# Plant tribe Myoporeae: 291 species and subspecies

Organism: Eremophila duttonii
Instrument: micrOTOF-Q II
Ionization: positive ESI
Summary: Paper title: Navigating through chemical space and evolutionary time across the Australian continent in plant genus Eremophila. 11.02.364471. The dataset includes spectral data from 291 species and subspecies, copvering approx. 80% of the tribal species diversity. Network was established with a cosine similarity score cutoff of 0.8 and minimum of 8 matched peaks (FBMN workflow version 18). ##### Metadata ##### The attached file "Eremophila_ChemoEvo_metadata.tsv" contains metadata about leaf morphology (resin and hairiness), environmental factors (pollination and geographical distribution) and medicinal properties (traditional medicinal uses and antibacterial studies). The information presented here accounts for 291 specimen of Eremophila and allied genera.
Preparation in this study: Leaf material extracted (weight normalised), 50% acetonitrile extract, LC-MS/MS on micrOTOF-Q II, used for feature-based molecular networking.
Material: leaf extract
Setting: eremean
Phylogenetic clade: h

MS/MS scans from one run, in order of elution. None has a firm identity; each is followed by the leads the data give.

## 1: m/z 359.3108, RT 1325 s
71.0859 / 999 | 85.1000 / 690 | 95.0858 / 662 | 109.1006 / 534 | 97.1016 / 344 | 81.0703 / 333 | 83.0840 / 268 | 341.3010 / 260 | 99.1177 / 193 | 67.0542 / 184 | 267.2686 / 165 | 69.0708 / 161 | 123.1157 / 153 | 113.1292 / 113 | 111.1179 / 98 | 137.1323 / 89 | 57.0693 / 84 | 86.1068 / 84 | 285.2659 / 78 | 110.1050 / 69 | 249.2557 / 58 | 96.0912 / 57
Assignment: Probably MG 18:0, C21H42O4, as [M+H]+. Estimated probability 0.72.
Assigned peaks: 341.3010 C21H41O3+ (loss of H2O); 267.2686 C18H35O+ (loss of C3H8O3); 249.2557 C18H33+ (loss of C3H10O4); 137.1323 C10H17+; 123.1157 C9H15+; 111.1179 C8H15+; 109.1006 C8H13+; 99.1177 C7H15+; 97.1016 C7H13+; 95.0858 C7H11+; 85.1000 C6H13+; 83.0840 C6H11+; 81.0703 C6H9+; 71.0859 C5H11+; 69.0708 C5H9+; 67.0542 C5H7+; 57.0693 C4H9+

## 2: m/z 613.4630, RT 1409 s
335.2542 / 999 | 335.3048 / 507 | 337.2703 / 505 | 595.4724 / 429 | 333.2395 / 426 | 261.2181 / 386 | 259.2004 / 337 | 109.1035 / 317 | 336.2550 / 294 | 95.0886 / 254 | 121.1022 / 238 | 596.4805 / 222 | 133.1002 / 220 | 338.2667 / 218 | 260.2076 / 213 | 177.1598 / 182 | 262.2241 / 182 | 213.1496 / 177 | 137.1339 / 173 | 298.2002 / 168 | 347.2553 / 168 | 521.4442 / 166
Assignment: Ion formula probably C35H65O8+. This scan alone may not settle the call.

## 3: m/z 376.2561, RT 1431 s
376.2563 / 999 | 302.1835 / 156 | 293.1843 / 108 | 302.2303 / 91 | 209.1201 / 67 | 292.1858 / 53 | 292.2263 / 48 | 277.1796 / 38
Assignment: [M+H]+ of C21H33N3O3; best candidate, uncertain: CC(C)(C)C(=O)Nc1cc(NC(=O)C(C)(C)C)cc(NC(=O)C(C)(C)C)c1. This scan alone may not settle the call. Estimated probability 0.59.
Candidates for C21H33N3O3 [M+H]+, with the chance of each: CC(C)(C)C(=O)Nc1cc(NC(=O)C(C)(C)C)cc(NC(=O)C(C)(C)C)c1 0.59; other 0.41
Assigned peaks: 376.2563 C21H34N3O3+ (precursor); 302.1835 C17H24N3O2+ (loss of C4H10O); 293.1843 C16H25N2O3+ (loss of C5H9N); 292.2263 C18H30NO2+ (loss of C3H4N2O); 277.1796 C17H25O3+ (loss of C4H9N3)

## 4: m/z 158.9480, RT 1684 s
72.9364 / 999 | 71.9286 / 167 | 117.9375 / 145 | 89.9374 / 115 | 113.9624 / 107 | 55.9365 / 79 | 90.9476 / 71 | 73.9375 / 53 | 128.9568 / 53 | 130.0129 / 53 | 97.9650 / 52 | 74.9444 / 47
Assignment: Reads as inorganic or metal-containing ion. Estimated probability 0.80.
